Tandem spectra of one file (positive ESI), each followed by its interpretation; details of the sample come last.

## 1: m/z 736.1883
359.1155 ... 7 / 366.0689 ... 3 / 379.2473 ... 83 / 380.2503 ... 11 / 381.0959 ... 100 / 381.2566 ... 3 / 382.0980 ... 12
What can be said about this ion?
Candidate ion formulas, none certain: C36H34NO16+ 0.22. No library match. Eluted at 338 s.

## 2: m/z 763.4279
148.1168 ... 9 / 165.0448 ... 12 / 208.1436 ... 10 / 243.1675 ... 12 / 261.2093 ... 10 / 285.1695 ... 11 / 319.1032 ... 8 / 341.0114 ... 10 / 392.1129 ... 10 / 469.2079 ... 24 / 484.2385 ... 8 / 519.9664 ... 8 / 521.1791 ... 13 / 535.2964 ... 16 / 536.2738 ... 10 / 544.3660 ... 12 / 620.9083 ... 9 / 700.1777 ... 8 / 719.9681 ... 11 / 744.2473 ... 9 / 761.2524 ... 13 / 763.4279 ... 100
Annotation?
Formula: undetermined. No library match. Eluted at 399 s.

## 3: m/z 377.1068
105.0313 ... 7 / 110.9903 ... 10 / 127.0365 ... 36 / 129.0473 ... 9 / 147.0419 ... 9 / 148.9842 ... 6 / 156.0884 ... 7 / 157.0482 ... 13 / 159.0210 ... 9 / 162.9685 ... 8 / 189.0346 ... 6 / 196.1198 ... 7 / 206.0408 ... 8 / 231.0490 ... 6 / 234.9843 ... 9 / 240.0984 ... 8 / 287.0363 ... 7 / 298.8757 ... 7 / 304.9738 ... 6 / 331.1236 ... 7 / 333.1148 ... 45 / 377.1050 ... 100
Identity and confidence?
Precursor loses CO2 to 333.1148, C6H10O4 to 231.0490. Formula: undetermined. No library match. Eluted at 66 s.

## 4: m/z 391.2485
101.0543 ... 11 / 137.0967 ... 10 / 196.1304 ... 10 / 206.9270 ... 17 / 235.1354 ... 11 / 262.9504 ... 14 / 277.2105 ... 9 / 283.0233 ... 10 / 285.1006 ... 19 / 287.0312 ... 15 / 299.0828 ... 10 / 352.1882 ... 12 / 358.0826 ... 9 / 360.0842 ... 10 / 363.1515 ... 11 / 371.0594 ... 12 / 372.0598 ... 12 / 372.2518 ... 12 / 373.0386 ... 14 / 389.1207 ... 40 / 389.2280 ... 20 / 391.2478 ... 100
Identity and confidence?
Low-mass fragments fit 137.0967 C9H13O+. Formula: undetermined. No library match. Eluted at 410 s.

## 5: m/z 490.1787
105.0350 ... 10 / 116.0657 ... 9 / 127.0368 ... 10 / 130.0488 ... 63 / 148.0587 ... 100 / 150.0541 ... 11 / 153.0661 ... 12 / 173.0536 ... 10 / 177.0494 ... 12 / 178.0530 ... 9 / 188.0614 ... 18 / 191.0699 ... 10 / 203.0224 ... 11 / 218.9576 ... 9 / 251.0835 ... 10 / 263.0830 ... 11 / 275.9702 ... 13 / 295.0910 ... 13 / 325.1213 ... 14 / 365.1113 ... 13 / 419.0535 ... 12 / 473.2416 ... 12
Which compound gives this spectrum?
Low-mass fragments fit 173.0536 C6H9N2O4+. Formula: undetermined. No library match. Eluted at 21 s.

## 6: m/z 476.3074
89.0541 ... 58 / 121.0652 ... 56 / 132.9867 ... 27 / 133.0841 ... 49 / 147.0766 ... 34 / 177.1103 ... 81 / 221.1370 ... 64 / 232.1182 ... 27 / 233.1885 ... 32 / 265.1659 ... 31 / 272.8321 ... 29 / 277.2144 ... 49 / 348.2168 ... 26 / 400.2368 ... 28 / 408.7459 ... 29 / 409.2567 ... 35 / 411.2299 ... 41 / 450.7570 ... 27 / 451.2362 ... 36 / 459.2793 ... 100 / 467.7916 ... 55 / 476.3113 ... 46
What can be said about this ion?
Precursor loses NH3 to 459.2793. Candidate ion formulas, none certain: C26H42N3O5+ 0.12. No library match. Eluted at 700 s.

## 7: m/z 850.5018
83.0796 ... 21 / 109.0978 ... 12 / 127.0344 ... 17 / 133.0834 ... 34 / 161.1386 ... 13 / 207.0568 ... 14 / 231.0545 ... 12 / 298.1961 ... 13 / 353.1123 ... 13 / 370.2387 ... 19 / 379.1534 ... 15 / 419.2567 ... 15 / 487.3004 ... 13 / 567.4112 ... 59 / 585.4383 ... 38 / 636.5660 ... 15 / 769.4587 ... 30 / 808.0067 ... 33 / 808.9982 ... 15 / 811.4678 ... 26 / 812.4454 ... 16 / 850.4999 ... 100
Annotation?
Low-mass fragments fit 161.1386 C6H17N4O+. Formula: undetermined. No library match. Eluted at 273 s.

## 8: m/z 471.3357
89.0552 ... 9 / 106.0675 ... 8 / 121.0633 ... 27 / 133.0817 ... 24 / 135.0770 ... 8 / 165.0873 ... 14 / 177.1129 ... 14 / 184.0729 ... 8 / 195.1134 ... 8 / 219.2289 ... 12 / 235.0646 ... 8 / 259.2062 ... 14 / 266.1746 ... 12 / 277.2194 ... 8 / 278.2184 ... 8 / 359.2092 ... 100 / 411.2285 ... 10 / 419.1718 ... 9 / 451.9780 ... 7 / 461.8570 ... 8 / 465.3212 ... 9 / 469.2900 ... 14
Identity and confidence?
Ion formula probably C26H47O7+. A better scan would help confirm this. Eluted at 546 s.

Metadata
Species: Citrus sinensis
Mass spectrometer: maXis 4G
Study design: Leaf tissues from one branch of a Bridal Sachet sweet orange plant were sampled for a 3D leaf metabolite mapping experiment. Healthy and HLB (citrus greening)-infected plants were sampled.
Run details: material: leaf; extract: ethanol (100%)
Data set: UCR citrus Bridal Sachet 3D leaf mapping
Tags: citrus, orange, HLB, greening, leaf
